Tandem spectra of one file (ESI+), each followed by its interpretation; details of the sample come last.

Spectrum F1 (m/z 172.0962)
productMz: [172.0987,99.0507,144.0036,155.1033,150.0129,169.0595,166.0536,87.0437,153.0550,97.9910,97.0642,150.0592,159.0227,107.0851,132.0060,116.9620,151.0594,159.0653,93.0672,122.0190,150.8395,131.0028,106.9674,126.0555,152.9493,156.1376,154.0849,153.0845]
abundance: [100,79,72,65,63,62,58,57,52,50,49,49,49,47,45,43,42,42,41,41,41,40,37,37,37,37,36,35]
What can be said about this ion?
Tentative composition C8H14NO3+. This scan alone may not settle the call. Much of the strong signal is not assigned to this ion. RT = 1.9 min

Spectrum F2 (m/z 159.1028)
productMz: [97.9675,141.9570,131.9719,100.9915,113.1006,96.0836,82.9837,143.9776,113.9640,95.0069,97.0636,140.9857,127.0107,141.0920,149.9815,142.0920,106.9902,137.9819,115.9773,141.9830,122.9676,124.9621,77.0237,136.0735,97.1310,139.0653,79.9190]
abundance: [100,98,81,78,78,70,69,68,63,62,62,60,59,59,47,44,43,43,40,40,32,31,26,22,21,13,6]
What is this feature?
Tentative composition C8H15O3+. Much of the strong signal is not assigned to this ion. RT = 1.9 min

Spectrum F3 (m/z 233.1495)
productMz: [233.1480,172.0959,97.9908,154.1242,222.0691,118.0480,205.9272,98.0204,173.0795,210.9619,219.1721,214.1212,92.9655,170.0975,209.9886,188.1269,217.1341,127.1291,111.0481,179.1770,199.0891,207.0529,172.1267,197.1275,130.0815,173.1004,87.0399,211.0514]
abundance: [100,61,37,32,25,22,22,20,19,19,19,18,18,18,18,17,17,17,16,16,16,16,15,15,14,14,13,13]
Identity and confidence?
Neutral losses: 2 H2O to 197.1275, CH3NO to 188.1269. By mass alone: 154.1242 C9H16NO+. RT = 2.2 min

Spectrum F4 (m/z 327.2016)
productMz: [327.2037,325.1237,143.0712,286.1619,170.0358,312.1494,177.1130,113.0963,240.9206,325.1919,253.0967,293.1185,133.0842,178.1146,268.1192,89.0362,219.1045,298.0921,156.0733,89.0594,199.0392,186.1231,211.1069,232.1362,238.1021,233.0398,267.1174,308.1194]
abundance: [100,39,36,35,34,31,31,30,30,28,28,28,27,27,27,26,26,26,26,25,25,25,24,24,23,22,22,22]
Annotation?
Tentative composition C14H31O8+. This scan alone may not settle the call. Much of the strong signal is not assigned to this ion. RT = 2.4 min

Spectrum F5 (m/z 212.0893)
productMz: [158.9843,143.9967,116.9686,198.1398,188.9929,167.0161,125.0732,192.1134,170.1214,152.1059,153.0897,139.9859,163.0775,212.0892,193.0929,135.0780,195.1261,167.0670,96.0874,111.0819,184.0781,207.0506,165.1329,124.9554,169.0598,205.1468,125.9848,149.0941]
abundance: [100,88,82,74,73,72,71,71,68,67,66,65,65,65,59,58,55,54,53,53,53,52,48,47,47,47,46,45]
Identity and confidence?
Neutral losses: CH3NO to 167.0670. By mass alone: 111.0819 C7H11O+. RT = 2.1 min

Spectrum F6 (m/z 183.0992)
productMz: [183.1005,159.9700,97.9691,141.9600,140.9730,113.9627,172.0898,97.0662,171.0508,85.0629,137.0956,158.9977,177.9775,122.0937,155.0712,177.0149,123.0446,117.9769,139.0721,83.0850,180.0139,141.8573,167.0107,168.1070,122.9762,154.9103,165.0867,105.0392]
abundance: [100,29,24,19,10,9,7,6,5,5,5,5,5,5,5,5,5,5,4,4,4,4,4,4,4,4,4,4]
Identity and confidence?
By mass alone: 83.0850 C6H11+. RT = 1.7 min

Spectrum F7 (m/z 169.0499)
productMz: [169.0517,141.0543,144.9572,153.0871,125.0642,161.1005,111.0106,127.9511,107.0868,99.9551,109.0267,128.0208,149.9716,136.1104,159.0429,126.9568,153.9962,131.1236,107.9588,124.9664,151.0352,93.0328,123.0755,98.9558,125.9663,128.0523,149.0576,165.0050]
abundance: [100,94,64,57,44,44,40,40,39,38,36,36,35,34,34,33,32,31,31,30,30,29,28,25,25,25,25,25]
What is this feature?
Tentative composition C8H9O4+. Much of the strong signal is not assigned to this ion. RT = 2.2 min

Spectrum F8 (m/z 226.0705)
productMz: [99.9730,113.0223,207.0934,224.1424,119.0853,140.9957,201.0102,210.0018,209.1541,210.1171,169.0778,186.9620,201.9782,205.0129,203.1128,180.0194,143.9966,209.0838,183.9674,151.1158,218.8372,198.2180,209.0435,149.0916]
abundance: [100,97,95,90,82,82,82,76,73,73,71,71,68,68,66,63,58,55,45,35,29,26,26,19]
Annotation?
Neutral losses: NH3 to 209.0435. By mass alone: 149.0916 C5H13N2O3+. RT = 1.2 min

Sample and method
Sample origin: Homo sapiens
Acquired on: maXis
Study design: Skin swabs from Hadza people and from chimpanzees, plus environmental items such as repellents, were profiled by untargeted LC-MS/MS. The design compares skin of different body sites and species against control blanks.
Preparation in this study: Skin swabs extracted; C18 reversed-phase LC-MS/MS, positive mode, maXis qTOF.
Material: skin swab
Method: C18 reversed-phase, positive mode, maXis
Dataset: Skin of the Hadza - C18-LC-MS/MS Positive Polarity
